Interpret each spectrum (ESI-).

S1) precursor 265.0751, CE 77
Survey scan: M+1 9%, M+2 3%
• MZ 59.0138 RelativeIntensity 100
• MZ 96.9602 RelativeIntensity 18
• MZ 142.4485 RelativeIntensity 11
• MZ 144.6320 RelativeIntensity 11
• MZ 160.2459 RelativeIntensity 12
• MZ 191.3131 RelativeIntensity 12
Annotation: Ion C10H17O6S-, likely [M-H]- of C10H18O6S; structure open. This scan alone may not settle the call. Retention 288 s.
Assigned peaks: 96.9602: HO4S- | 59.0138: C2H3O2-

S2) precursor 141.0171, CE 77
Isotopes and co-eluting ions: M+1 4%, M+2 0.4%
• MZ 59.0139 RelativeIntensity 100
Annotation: Ion formula probably C4H6NaO4-. This ion alone may not settle the call. Retention 289 s.
Assigned peaks: 59.0139: C2H3O2- (loss of C2H3NaO2)

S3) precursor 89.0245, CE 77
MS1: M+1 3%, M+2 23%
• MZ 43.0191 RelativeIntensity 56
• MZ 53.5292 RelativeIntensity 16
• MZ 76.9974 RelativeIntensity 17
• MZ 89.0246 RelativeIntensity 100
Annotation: The ion is C3H5O3-. Retention 289 s.
Assigned peaks: 89.0246: precursor | 43.0191: C2H3O- (loss of CH2O2)

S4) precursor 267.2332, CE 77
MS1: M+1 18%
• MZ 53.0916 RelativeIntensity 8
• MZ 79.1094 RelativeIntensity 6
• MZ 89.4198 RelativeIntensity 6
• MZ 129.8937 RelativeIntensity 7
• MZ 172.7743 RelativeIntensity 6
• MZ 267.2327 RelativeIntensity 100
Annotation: Ion formula probably C17H31O2-. This scan alone may not settle the call. Retention 290 s.

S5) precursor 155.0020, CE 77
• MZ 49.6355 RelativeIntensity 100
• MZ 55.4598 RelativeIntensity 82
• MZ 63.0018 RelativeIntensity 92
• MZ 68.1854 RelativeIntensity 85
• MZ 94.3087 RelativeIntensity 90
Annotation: Ion formula probably C3H7O5S-. This scan alone may not settle the call. Some main peaks are unassigned, so the spectrum may be mixed. Retention 290 s.

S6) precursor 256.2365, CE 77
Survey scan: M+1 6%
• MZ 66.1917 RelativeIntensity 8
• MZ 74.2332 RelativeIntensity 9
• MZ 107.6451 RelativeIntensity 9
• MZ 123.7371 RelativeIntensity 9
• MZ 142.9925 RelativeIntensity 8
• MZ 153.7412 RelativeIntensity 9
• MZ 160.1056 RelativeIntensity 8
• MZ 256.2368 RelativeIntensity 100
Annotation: Ion formula probably C16H31O2-. What was isolated is the M+1 isotope of that ion. Retention 291 s.

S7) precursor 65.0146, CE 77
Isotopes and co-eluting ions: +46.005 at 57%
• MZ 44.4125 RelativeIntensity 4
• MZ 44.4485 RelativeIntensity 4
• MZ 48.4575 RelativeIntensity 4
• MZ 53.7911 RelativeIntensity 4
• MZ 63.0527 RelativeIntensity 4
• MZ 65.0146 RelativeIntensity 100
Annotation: The ion is C3HN2-. This scan alone may not settle the call. Retention 291 s.

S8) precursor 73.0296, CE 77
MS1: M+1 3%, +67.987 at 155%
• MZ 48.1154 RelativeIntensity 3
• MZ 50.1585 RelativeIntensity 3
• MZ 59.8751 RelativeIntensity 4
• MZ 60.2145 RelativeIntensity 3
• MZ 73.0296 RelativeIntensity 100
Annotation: Ion formula probably C3H5O2-. This scan alone may not settle the call. Retention 291 s.

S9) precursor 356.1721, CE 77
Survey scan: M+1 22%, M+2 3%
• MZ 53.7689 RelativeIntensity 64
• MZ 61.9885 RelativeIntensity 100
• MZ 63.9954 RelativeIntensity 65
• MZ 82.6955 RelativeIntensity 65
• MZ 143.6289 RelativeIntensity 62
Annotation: Ion formula probably C17H26NO7-. This scan alone may not settle the call. Some main peaks are unassigned, so the spectrum may be mixed. Retention 291 s.

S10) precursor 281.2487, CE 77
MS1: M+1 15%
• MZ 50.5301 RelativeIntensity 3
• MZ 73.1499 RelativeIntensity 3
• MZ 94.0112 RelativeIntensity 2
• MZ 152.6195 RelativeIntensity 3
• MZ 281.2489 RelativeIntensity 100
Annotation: The ion is C18H33O2-. This scan alone may not settle the call. Retention 293 s.

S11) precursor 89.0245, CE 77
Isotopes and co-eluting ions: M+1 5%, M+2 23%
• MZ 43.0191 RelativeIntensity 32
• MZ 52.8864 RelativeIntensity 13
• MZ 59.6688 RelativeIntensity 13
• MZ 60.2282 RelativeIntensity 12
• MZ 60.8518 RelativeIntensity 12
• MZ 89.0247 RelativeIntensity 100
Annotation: The ion is C3H5O3-. This scan alone may not settle the call. Retention 293 s.

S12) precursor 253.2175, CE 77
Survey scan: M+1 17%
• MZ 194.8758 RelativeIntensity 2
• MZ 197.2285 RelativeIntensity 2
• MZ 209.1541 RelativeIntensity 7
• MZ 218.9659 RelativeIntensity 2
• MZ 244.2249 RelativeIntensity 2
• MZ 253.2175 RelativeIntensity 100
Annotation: Ion C16H29O2-, likely [M-H]- of C16H30O2; structure open. Retention 294 s.
Assigned peaks: 253.2175: precursor | 209.1541: C13H21O2- (loss of C3H8) | 197.2285: C14H29- (loss of C2O2)

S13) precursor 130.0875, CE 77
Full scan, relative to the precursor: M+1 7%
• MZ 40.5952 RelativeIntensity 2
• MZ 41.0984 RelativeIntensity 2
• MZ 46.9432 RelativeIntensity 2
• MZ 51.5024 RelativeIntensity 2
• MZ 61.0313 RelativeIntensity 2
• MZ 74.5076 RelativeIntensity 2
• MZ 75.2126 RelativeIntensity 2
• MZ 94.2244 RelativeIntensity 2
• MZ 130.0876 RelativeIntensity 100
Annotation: The ion is C6H12NO2-. This scan alone may not settle the call. Retention 294 s.

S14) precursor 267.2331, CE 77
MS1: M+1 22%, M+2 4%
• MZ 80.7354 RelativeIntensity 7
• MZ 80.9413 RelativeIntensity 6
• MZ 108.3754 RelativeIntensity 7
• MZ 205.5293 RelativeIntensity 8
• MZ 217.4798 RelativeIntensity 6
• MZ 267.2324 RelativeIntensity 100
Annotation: Ion formula probably C17H31O2-. This scan alone may not settle the call. Retention 294 s.

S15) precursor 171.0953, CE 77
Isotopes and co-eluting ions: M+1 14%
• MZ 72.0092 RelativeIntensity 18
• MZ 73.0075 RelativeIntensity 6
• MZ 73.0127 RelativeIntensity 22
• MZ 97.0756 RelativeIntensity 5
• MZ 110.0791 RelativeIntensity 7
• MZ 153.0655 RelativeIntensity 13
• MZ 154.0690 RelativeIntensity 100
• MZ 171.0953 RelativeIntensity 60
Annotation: Neutral losses: NH3 to 154.0690. Retention 294 s.

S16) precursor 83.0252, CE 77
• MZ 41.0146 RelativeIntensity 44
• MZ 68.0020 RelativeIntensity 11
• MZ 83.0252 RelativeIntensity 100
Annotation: Ion C3H3N2O-, likely [M-H]- of C3H4N2O; structure open. Retention 294 s.
Assigned peaks: 83.0252: precursor | 68.0020: C2N2O-•
Structure candidates for C3H4N2O [M-H]-, most likely first: N-cyanoacetamide, CC(=O)NC#N 0.39 | something else 0.61

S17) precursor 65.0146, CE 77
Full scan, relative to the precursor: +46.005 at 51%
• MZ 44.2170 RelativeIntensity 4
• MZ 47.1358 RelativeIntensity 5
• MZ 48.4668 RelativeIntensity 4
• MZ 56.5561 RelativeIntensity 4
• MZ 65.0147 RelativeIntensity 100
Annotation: Ion formula probably C3HN2-. This scan alone may not settle the call. Retention 295 s.

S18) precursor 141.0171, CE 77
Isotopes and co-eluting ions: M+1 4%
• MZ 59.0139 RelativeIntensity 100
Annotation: Ion formula probably C4H6NaO4-. This ion alone may not settle the call. Retention 295 s.
Assigned peaks: 59.0139: C2H3O2- (loss of C2H3NaO2)

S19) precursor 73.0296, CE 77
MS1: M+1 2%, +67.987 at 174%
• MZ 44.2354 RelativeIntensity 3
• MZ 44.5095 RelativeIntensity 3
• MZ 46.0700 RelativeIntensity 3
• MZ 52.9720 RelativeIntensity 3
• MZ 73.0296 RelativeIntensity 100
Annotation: Ion formula probably C3H5O2-. This scan alone may not settle the call. Retention 295 s.

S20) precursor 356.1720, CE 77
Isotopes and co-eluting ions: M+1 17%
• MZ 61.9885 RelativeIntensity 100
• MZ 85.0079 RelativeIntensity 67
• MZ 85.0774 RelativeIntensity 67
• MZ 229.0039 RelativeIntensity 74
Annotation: Ion formula probably C17H26NO7-. This scan alone may not settle the call. Some main peaks are unassigned, so the spectrum may be mixed. Retention 295 s.

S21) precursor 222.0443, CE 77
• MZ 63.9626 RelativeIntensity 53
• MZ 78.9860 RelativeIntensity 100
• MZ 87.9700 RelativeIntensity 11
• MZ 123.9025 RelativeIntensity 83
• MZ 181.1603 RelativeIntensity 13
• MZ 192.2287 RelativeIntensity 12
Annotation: Ion C7H12NO5S-, likely [M-H]- of C7H13NO5S; structure open. Likely class: Carboxylic acids and derivatives. This scan alone may not settle the call. Retention 296 s.
Assigned peaks: 78.9860: CH3O2S-
Structure candidates for C7H13NO5S [M-H]-, most likely first: N-acetyl-methionine sulfone, CC(=O)NC(CCS(C)(=O)=O)C(=O)O 0.41 | something else 0.59

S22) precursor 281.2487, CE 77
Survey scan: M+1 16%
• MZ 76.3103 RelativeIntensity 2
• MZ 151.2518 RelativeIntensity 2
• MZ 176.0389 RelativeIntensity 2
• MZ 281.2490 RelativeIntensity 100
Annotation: The ion is C18H33O2-. This scan alone may not settle the call. Retention 296 s.

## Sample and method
Source: Escherichia coli
Mass spectrometer: Thermo Orbitrap Exploris 240
Sample metadata: material: bacterial cell pellet; treatment: untreated growth control; time: 2 h; strain: clinical isolate; timepoint: 2h
Dataset: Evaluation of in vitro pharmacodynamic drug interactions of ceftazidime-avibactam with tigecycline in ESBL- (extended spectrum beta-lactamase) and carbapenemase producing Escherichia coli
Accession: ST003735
